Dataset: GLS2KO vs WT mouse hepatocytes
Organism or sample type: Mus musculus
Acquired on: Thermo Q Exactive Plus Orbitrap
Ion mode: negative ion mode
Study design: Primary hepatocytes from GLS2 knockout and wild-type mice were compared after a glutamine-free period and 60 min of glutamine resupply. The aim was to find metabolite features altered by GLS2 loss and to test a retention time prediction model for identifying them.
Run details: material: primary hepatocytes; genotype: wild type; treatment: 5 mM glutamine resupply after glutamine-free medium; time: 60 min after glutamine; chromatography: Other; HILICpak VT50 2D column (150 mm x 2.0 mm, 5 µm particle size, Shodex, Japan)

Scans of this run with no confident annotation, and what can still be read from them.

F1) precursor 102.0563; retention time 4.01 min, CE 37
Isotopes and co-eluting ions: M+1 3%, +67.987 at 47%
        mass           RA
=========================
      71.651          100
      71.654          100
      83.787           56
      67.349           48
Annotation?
Ion formula probably C4H8NO2-. A better scan would help confirm this. Much of the strong signal is not assigned to this ion.

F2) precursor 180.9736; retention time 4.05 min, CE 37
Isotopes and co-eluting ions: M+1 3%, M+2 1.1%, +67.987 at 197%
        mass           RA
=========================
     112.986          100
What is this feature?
Reads as inorganic or metal-containing ion. A better scan would help confirm this.

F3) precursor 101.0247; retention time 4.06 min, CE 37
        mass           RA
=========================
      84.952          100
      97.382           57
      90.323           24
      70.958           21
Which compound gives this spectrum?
Composition C4H5O3-; not identified further. A better scan would help confirm this. The spectrum may be mixed.

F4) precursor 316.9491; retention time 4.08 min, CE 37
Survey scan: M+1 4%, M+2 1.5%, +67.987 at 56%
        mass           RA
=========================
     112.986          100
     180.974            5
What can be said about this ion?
Reads as salt cluster ion (C5HO6F6Na2-). A better scan would help confirm this.

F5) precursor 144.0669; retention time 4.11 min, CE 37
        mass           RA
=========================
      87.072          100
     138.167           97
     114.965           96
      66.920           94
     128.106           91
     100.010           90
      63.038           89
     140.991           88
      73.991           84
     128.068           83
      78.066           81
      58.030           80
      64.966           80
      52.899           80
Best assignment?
Ion formula probably C6H10NO3-. Much of the strong signal is not assigned to this ion.

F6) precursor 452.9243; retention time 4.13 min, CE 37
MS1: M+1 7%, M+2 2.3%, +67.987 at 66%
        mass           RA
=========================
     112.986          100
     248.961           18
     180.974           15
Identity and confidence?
Reads as inorganic or metal-containing ion.

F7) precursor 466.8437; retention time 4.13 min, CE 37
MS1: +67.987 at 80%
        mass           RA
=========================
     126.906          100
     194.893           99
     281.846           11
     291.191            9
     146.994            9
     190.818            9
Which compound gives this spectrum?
Reads as inorganic or metal-containing ion.

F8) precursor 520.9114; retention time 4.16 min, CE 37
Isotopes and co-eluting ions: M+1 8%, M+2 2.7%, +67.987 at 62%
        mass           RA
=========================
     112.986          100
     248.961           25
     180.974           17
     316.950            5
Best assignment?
Reads as inorganic or metal-containing ion.

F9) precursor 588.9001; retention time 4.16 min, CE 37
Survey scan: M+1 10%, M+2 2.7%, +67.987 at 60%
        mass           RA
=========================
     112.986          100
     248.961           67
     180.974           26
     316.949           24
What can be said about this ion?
Reads as inorganic or metal-containing ion.

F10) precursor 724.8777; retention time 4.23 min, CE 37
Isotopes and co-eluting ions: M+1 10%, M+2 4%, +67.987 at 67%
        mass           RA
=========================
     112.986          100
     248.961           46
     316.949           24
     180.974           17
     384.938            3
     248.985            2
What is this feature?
Reads as salt cluster ion (C11H7O18F6Na8-).

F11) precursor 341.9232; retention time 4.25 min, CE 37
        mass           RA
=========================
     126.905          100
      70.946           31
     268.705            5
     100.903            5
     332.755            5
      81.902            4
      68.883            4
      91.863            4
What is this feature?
Reads as inorganic or metal-containing ion.

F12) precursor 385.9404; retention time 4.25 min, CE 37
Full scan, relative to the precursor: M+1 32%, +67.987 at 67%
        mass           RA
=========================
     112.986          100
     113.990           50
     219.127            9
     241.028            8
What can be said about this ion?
Reads as inorganic or metal-containing ion. A better scan would help confirm this.

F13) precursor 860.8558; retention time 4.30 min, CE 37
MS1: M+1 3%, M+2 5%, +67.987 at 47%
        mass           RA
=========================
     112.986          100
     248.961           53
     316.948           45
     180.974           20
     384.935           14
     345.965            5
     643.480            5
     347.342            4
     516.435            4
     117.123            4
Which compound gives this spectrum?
Reads as salt cluster ion (C13H9O22F6Na10-).

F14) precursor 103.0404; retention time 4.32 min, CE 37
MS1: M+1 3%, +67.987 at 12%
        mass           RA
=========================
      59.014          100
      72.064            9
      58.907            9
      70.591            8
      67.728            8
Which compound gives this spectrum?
Composition C4H7O3-; not identified further.

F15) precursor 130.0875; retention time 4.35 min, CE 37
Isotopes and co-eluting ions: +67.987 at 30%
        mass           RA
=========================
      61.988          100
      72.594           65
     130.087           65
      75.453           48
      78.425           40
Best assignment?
Composition C6H12NO2-; not identified further. A better scan would help confirm this. Much of the strong signal is not assigned to this ion.
